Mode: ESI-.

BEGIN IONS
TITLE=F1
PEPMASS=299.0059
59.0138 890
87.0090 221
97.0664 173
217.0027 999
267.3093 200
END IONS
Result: No formula scored well. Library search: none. The spectrum may be mixed. tR 1079 s. CE 30.

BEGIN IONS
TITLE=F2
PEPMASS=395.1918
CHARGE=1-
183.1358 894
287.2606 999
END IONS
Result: Best ion formula, uncertain: C17H31O10-. Another ion of the same compound would help confirm this. The spectrum may be mixed. tR 965 s. CE 30.

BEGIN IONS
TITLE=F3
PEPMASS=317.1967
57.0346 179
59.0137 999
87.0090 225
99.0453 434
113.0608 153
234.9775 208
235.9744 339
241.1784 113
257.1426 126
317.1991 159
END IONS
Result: Best ion formula, uncertain: C16H29O6-. The spectrum may be mixed. tR 1077 s. CE 30.
Assigned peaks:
  m/z 317.1991 C16H29O6- (precursor)
  m/z 113.0608 C6H9O2-
  m/z 99.0453 C5H7O2-
  m/z 87.0090 C3H3O3-
  m/z 59.0137 C2H3O2-
  m/z 57.0346 C3H5O-

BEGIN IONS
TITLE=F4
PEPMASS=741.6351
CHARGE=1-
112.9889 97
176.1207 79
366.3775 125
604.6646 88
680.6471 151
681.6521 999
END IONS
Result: Candidate ion formulas, none certain: C43H85N2O7- (score 0.21, explains 60%). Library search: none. tR 1147 s. CE 30.

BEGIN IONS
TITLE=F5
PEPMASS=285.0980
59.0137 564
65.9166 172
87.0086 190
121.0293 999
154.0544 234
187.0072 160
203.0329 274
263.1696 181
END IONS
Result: Candidate ion formulas, none certain: C13H17O7- (score 0.49, explains 49%). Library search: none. The spectrum may be mixed. tR 1134 s. CE 30.

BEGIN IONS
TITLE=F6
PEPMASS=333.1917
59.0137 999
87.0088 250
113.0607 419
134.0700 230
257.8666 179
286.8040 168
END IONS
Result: Best ion formula, uncertain: C16H29O7-. A better scan would help confirm this. The spectrum may be mixed. tR 960 s. CE 30.
Assigned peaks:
  m/z 113.0607 C6H9O2-
  m/z 87.0088 C3H3O3-
  m/z 59.0137 C2H3O2-

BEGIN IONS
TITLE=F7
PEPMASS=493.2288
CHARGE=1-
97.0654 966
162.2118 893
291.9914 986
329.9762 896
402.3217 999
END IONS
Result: Best ion formula, uncertain: C22H37O12-. Another ion of the same compound would help confirm this. Much of the strong signal is not assigned to this ion. The spectrum may be mixed. tR 1131 s. CE 30.

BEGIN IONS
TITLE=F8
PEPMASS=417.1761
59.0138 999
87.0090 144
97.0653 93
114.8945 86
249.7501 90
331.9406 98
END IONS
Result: Best ion formula, uncertain: C19H29O10-. A better scan would help confirm this. The spectrum may be mixed. tR 970 s. CE 30.
Assigned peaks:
  m/z 97.0653 C6H9O-
  m/z 87.0090 C3H3O3-
  m/z 59.0138 C2H3O2-

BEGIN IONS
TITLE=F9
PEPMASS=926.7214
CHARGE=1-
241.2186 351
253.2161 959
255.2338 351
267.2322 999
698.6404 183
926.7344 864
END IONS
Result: Best ion formula, uncertain: C53H101NO9P-. tR 1078 s. CE 30.

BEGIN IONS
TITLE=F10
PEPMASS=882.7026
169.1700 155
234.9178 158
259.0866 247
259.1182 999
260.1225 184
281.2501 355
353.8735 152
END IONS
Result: A weak lead: HexCer 43:2;O2, C49H93NO8, [M+CH3COO]-. tR 1035 s. CE 30.

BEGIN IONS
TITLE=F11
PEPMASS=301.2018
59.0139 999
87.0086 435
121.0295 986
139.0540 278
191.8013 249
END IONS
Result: Best ion formula, uncertain: C16H29O5-. The spectrum may be mixed. tR 1123 s. CE 30.
Assigned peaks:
  m/z 121.0295 C7H5O2-
  m/z 87.0086 C3H3O3-
  m/z 59.0139 C2H3O2-

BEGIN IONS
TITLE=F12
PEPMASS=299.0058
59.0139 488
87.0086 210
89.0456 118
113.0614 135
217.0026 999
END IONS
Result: No formula scored well. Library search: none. The spectrum may be mixed. tR 1126 s. CE 30.

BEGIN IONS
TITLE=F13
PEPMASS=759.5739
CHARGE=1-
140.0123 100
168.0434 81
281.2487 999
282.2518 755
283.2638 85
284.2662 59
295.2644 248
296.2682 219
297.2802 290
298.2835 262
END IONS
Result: Probably PE 37:1, C42H82NO8P, as [M-H]-. The selected precursor is its M+1 isotope peak. tR 991 s. CE 30.

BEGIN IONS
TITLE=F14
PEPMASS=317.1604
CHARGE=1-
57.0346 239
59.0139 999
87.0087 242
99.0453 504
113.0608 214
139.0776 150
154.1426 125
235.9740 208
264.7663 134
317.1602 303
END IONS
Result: Best ion formula, uncertain: C15H25O7-. tR 909 s. CE 30.
Assigned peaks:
  m/z 317.1602 C15H25O7- (precursor)
  m/z 113.0608 C6H9O2-
  m/z 99.0453 C5H7O2-
  m/z 87.0087 C3H3O3-
  m/z 59.0139 C2H3O2-
  m/z 57.0346 C3H5O-

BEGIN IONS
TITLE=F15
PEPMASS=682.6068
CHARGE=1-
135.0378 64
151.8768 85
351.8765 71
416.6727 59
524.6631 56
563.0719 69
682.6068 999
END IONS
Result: Likely inorganic or metal-containing ion. tR 962 s. CE 30.

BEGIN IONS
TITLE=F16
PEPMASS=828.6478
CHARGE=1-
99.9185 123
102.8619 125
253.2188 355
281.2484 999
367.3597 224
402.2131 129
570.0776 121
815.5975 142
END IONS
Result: Probably PE 42:1, C47H92NO8P, as [M-H]-. tR 1143 s. CE 30.

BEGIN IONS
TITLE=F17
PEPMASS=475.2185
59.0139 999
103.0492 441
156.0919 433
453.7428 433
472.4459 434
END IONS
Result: Best ion formula, uncertain: C22H35O11-. Another ion of the same compound would help confirm this. Much of the strong signal is not assigned to this ion. The spectrum may be mixed. tR 1068 s. CE 30.

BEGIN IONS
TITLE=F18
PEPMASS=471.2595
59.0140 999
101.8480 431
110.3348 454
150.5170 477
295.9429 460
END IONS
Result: Best ion formula, uncertain: C24H39O9-. Another ion of the same compound would help confirm this. Much of the strong signal is not assigned to this ion. The spectrum may be mixed. tR 986 s. CE 30.

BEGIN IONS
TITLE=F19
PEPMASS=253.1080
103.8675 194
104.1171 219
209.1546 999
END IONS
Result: Composition C13H17O5-; not identified further. May be an in-source fragment. The spectrum may be mixed. tR 1045 s. CE 30.

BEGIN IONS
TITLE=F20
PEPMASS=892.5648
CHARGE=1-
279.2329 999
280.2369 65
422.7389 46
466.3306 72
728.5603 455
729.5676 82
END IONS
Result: Best ion formula, uncertain: C47H82F3NO9P-. Another ion of the same compound would help confirm this. tR 945 s. CE 30.
Assigned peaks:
  m/z 279.2329 C18H31O2-

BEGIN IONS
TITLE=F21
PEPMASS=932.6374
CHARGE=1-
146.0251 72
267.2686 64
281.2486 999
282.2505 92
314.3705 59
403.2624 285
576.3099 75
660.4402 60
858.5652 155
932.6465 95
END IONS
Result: A weak lead: PC 44:7, C52H90NO8P, [M+HCOO]-. A better scan would help confirm this. tR 946 s. CE 30.
Assigned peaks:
  m/z 932.6465 C53H91NO10P- (precursor)
  m/z 858.5652 C49H81NO9P- (loss of C4H10O)
  m/z 660.4402 C38H63NO6P-
  m/z 576.3099 C31H47NO7P-
  m/z 403.2624 C21H40O5P-
  m/z 281.2486 C18H33O2-
  m/z 267.2686 C18H35O-

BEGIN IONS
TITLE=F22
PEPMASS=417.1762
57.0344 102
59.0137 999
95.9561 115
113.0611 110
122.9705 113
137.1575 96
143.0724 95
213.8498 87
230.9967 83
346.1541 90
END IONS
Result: Composition C19H29O10-; not identified further. A better scan would help confirm this. The spectrum may be mixed. tR 1093 s. CE 30.
Assigned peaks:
  m/z 113.0611 C6H9O2-
  m/z 59.0137 C2H3O2-
  m/z 57.0344 C3H5O-

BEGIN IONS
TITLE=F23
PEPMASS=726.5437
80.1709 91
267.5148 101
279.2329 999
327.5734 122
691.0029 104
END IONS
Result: C41H77NO7P-; most likely C41H78NO7P as [M-H]-. No structure assigned. Class: Glycerophospholipids. A better scan would help confirm this. tR 949 s. CE 30.
Assigned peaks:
  m/z 279.2329 C18H31O2-

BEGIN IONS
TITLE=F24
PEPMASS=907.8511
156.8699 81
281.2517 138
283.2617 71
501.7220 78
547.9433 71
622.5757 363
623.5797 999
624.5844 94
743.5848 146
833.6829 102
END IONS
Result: Best ion formula, uncertain: C57H112NO6-. The selected precursor is its M+1 isotope peak. tR 1035 s. CE 30.

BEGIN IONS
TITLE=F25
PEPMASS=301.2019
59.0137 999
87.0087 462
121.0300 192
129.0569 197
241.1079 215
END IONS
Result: Best ion formula, uncertain: C16H29O5-. The spectrum may be mixed. tR 1011 s. CE 30.
Assigned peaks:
  m/z 121.0300 C7H5O2-
  m/z 87.0087 C3H3O3-
  m/z 59.0137 C2H3O2-

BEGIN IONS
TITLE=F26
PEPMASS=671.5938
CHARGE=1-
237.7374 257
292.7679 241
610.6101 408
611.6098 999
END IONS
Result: Likely inorganic or metal-containing ion. tR 1089 s. CE 30.

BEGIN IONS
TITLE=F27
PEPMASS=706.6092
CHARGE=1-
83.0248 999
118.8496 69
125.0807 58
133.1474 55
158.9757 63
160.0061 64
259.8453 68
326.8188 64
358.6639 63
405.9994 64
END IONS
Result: Candidate ion formulas, none certain: C42H80N3O5- (score 0.09, explains 31%). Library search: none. tR 1035 s. CE 30.

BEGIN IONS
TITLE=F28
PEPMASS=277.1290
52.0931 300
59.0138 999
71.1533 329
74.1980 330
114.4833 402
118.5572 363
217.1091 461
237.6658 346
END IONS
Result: Composition C12H21O7-; not identified further. The spectrum may be mixed. tR 1021 s. CE 30.

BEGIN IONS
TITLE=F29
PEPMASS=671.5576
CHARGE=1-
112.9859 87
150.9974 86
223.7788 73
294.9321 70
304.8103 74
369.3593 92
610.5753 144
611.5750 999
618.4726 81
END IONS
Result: Likely inorganic or metal-containing ion. tR 996 s. CE 30.

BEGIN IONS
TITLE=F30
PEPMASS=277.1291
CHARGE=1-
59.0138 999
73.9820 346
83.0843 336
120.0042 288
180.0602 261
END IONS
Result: Composition C12H21O7-; not identified further. Another ion of the same compound would help confirm this. The spectrum may be mixed. tR 975 s. CE 30.

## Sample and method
Source: Caenorhabditis elegans
Instrument: Thermo Orbitrap ID-X Tribrid
Medium: NGM plates with OP50, 51 mM NaCl
Method: negative mode lipidomics, C18
Genotype: osm-8(dr170) mutant
Time: day 1 adult
Material: whole worms (day 1 adults)
Run details: sample source: C.Elegans tissue
Dataset: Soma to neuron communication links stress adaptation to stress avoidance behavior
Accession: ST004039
